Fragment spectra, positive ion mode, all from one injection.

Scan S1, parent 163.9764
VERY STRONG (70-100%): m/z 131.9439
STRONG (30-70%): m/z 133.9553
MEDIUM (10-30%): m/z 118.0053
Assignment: Likely inorganic or metal-containing ion. A better scan would help confirm this. Observed at 1156 s.

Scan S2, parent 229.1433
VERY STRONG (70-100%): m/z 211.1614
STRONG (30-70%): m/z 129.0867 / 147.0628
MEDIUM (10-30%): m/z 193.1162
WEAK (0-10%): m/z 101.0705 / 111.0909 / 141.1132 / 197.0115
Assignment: Tentative composition C12H21O4+. A better scan would help confirm this. Some main peaks are unassigned, so the spectrum may be mixed. Observed at 1156 s.

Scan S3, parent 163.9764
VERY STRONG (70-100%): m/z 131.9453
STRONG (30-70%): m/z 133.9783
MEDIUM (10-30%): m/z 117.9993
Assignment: Likely inorganic or metal-containing ion. A better scan would help confirm this. Observed at 1157 s.

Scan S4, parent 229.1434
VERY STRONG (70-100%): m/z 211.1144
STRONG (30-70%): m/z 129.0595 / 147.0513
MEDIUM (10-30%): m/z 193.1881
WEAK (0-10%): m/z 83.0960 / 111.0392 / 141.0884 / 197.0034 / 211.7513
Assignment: Tentative composition C12H21O4+. A better scan would help confirm this. Some main peaks are unassigned, so the spectrum may be mixed. Observed at 1157 s.

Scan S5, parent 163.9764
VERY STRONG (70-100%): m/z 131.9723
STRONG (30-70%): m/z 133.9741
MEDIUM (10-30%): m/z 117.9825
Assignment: Likely inorganic or metal-containing ion. A better scan would help confirm this. Observed at 1158 s.

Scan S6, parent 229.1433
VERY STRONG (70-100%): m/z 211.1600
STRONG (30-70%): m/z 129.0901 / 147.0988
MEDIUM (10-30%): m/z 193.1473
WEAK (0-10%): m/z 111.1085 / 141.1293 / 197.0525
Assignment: Tentative composition C12H21O4+. A better scan would help confirm this. Some main peaks are unassigned, so the spectrum may be mixed. Observed at 1158 s.

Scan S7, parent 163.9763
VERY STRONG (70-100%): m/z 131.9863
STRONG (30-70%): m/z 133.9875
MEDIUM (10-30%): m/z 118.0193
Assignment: Likely nickel adduct ion: NiC7H6O+. A better scan would help confirm this. Observed at 1159 s.

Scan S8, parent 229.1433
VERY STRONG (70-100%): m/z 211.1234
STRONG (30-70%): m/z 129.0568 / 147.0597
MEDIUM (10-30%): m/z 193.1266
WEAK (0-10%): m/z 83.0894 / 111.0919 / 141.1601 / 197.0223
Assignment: Composition C12H21O4+; not identified further. A better scan would help confirm this. Some main peaks are unassigned, so the spectrum may be mixed. Observed at 1159 s.

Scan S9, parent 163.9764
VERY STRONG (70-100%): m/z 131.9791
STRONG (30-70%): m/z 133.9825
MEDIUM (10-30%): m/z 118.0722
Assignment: Likely inorganic or metal-containing ion. A better scan would help confirm this. Observed at 1160 s.

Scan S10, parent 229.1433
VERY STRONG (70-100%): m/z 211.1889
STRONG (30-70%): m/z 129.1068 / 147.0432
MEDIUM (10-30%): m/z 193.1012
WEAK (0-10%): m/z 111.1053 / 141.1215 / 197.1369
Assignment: Tentative composition C12H21O4+. A better scan would help confirm this. Some main peaks are unassigned, so the spectrum may be mixed. Observed at 1160 s.

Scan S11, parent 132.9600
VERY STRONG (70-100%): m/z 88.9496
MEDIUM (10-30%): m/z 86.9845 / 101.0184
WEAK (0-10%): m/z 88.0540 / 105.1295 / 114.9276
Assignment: Likely inorganic or metal-containing ion. A better scan would help confirm this. Observed at 1161 s.

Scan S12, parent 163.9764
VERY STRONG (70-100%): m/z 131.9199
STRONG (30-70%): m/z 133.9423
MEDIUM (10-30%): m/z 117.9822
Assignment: Likely inorganic or metal-containing ion. A better scan would help confirm this. Observed at 1161 s.

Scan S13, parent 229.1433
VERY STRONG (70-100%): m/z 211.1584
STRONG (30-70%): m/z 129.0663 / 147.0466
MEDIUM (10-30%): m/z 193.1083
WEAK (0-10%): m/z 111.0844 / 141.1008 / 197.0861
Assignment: Tentative composition C12H21O4+. A better scan would help confirm this. Some main peaks are unassigned, so the spectrum may be mixed. Observed at 1161 s.

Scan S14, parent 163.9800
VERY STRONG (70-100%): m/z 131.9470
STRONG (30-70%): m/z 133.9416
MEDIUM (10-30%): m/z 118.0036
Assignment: Likely inorganic or metal-containing ion. A better scan would help confirm this. Observed at 1162 s.

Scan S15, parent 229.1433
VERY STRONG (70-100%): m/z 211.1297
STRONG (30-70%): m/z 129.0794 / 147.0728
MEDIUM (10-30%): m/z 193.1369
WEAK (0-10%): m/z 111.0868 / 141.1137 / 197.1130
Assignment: Tentative composition C12H21O4+. A better scan would help confirm this. Observed at 1162 s.

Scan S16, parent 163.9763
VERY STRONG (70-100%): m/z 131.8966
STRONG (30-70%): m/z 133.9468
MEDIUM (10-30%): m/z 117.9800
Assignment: Likely inorganic or metal-containing ion. Observed at 1163 s.

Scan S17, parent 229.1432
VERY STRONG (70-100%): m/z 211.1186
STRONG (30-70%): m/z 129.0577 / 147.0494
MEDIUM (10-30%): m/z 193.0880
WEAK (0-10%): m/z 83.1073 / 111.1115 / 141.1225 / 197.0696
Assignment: Tentative composition C12H21O4+. A better scan would help confirm this. Some main peaks are unassigned, so the spectrum may be mixed. Observed at 1163 s.

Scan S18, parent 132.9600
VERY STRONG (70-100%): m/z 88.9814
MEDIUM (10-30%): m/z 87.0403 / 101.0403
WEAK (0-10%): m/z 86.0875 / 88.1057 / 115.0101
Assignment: Likely inorganic or metal-containing ion. A better scan would help confirm this. Observed at 1164 s.

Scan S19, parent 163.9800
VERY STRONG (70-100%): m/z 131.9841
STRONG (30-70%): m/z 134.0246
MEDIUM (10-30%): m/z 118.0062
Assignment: Likely inorganic or metal-containing ion. A better scan would help confirm this. Observed at 1164 s.

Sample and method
Species: Homo sapiens
Acquired on: LTQ Orbitrap Velos (Thermo Scientific)
Preparation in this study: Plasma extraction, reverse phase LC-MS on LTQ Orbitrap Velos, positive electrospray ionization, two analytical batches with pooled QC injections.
Material: maternal plasma
Study: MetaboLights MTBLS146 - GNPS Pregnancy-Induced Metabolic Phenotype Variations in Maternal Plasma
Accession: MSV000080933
